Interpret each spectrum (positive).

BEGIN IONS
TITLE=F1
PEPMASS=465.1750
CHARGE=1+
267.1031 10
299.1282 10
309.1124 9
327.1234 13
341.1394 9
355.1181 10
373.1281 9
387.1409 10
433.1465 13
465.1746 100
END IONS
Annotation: Best ion formula, uncertain: C23H29O10+. A better scan would help confirm this. Estimated probability 0.77. RT = 410 s.
Peaks: 299.1282: C18H19O4+ | 327.1234: C19H19O5+ | 341.1394: C20H21O5+ | 355.1181: C20H19O6+ | 373.1281: C20H21O7+ | 465.1746: precursor

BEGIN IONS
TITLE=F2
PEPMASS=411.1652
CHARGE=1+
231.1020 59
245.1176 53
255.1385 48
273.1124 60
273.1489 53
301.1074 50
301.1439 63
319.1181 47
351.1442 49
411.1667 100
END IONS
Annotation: Best ion formula, uncertain: C20H27O9+. Estimated probability 0.83. RT = 472 s.
Peaks: 231.1020: C14H15O3+ | 245.1176: C15H17O3+ | 255.1385: C17H19O2+ | 273.1124: C16H17O4+ | 273.1489: C17H21O3+ | 301.1074: C17H17O5+ | 301.1439: C18H21O4+ | 319.1181: C17H19O6+ | 351.1442: C18H23O7+ | 411.1667: precursor

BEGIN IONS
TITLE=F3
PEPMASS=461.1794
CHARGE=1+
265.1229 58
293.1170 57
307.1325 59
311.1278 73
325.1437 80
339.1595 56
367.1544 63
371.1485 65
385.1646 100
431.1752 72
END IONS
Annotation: Best ion formula, uncertain: C22H30NaO9+. This ion alone may not settle the call. Estimated probability 0.69. RT = 469 s.
Peaks: 293.1170: C19H17O3+ | 307.1325: C20H19O3+ | 311.1278: C19H19O4+ | 325.1437: C20H21O4+ | 339.1595: C21H23O4+ | 367.1544: C22H23O5+ | 385.1646: C22H25O6+

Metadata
Source given for the study: environmental samples
Acquired on: Q Exactive
Extract: solid phase extraction (PPL), methanol
Setting: Station M
Method: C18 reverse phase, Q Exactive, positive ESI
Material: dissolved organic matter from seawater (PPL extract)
Title: Lab ETNP 2017 and 2018
MassIVE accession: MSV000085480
